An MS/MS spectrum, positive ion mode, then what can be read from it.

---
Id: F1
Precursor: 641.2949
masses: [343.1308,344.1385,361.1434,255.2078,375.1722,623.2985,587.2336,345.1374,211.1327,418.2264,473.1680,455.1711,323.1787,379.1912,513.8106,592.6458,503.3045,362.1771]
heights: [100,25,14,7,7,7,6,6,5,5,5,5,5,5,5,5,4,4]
Best ion formula, uncertain: C35H45O11+. Estimated probability 0.54. tR 5.1 min.
Assigned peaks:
  m/z 455.1711 C25H27O8+ loss of C10H18O3
  m/z 379.1912 C24H27O4+
  m/z 361.1434 C23H21O4+
  m/z 344.1385 C23H20O3+•
  m/z 343.1308 C23H19O3+
  m/z 323.1787 C25H23+
  m/z 211.1327 C12H19O3+

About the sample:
Sample origin: Homo sapiens
Acquired on: maXis
Study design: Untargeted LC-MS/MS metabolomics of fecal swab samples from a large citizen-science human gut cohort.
Material: feces
Extract: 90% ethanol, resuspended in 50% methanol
Dataset: AmericanGut3K dataset
